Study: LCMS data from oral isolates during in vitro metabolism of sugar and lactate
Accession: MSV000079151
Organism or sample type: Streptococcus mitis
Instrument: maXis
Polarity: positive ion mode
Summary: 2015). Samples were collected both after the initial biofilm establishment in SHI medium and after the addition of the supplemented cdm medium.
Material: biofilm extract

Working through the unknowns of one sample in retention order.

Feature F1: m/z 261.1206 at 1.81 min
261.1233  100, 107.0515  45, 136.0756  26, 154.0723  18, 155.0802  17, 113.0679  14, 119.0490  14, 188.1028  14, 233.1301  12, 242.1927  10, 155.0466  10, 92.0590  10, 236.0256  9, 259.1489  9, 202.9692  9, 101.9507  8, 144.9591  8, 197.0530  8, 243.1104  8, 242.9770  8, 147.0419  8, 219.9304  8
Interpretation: Precursor loses H2O to 243.1104. No formula scored well. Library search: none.

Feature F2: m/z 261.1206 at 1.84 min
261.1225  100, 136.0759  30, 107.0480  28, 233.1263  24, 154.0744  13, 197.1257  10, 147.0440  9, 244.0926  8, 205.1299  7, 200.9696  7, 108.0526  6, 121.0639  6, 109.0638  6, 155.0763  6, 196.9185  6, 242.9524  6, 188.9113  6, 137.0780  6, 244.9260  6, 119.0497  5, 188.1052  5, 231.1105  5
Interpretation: Precursor loses NH3 to 244.0926, CO to 233.1263, CH2O to 231.1105. Candidate ion formulas, none certain: C9H17N4O5+ 0.86. Top candidate: [M+H]+ of C9H16N4O5. Under C9H17N4O5+: peaks explained: 244.0926 C9H14N3O5+, 233.1263 C8H17N4O4+, 231.1105 C8H15N4O4+, 205.1299 C7H17N4O3+, 136.0759 C8H10NO+, 109.0638 C7H9O+, 107.0480 C7H7O+. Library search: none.

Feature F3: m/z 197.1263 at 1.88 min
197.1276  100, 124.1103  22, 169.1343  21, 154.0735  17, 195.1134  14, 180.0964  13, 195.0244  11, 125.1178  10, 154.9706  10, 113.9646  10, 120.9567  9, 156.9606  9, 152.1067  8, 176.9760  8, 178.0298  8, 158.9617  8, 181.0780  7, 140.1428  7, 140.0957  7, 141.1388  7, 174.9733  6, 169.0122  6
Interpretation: By mass alone: 141.1388 C8H17N2+. No formula scored well. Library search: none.

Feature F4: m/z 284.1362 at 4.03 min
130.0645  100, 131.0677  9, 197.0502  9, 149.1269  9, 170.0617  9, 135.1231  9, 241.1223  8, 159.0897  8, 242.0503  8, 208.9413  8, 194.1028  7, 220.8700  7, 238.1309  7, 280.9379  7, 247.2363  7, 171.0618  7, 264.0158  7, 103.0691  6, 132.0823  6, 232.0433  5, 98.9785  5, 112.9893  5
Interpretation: No formula scored well. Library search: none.

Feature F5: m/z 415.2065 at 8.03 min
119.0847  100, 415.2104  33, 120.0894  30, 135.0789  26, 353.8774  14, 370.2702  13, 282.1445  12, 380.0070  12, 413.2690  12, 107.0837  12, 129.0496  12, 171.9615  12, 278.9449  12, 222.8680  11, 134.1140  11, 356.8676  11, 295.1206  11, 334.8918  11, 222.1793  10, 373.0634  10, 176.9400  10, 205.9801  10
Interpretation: Ion formula probably C22H32NaO6+. A better scan would help confirm this.

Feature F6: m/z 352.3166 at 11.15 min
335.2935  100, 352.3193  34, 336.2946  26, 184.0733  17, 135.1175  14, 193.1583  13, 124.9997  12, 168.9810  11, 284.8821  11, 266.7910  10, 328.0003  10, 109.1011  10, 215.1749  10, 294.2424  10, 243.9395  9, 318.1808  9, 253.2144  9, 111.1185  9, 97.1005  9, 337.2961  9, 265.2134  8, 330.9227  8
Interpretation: By mass alone: 135.1175 C10H15+, 111.1185 C8H15+, 97.1005 C7H13+. No formula scored well. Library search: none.

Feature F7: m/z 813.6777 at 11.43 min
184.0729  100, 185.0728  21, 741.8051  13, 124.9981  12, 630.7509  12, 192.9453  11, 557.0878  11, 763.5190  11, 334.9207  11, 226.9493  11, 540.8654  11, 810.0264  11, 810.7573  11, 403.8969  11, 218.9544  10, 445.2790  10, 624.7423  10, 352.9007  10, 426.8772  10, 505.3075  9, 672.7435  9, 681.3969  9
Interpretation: Tentatively the lipid SM 42:2;O2 (C47H93N2O6P, [M+H]+). A better scan would help confirm this.
Peak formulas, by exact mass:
- 184.0729: C5H15NO4P+

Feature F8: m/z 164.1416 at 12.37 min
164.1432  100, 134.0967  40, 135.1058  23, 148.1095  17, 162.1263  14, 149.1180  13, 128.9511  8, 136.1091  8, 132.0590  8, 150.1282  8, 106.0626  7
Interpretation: C11H18N+; most likely C11H17N as [M+H]+. No structure assigned.
Peak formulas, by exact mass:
- 134.0967: C9H12N+ (loss of C2H6)
- 150.1282: C10H16N+ (loss of CH2)
- 164.1432: C11H18N+ (precursor)

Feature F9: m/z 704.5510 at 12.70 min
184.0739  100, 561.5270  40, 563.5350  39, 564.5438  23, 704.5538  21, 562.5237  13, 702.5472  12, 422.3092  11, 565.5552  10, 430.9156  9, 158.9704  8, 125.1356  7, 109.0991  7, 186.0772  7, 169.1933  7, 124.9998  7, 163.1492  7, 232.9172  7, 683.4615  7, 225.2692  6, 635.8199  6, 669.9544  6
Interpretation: By mass alone: 169.1933 C12H25+, 163.1492 C12H19+. Candidate ion formulas, none certain: C42H74NO7+ 0.40. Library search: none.

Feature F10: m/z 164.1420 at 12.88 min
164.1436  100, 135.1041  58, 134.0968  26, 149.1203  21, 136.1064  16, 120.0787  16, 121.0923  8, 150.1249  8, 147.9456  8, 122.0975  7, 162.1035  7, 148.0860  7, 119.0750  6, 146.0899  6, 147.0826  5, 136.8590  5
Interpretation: C11H18N+; most likely C11H17N as [M+H]+. No structure assigned. A better scan would help confirm this.
Peak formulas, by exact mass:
- 120.0787: C8H10N+ (loss of C3H8)
- 122.0975: C8H12N+ (loss of C3H6)
- 134.0968: C9H12N+ (loss of C2H6)
- 164.1436: C11H18N+ (precursor)

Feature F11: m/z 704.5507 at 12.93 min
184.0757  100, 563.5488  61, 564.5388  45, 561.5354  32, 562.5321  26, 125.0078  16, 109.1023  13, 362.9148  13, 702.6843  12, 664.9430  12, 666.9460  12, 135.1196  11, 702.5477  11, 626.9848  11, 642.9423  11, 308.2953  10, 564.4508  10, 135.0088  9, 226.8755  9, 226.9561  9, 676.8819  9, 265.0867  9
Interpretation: By mass alone: 109.1023 C8H13+. Candidate ion formulas, none certain: C42H74NO7+ 0.31. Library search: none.

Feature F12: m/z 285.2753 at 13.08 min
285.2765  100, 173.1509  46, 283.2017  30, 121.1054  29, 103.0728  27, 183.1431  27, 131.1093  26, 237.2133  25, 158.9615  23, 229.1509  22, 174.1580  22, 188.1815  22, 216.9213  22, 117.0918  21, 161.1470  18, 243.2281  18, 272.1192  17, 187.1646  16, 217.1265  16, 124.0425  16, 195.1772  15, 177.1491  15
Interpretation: Precursor loses C3H6 to 243.2281. No formula scored well. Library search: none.

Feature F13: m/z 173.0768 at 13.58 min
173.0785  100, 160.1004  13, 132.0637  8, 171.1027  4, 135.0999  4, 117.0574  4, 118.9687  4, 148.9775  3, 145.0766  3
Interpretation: By mass alone: 132.0637 C5H10NO3+. No formula scored well. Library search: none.

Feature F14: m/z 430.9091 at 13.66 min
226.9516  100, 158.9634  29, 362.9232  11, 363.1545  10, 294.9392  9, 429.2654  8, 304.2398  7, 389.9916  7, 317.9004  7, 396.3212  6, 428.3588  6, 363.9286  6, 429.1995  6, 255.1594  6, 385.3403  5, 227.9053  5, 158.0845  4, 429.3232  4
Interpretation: Likely inorganic or metal-containing ion.

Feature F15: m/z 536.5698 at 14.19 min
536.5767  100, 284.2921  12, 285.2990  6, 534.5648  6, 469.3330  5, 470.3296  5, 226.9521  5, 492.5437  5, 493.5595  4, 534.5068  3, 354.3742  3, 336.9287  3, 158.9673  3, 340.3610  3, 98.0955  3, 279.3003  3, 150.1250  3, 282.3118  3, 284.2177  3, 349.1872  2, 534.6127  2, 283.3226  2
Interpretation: Precursor loses HNCO to 493.5595. By mass alone: 98.0955 C6H12N+. No formula scored well. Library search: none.

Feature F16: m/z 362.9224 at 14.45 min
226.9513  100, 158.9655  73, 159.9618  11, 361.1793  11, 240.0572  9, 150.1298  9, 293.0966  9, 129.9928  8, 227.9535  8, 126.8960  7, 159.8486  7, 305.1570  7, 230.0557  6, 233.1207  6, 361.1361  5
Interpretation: Likely inorganic or metal-containing ion.
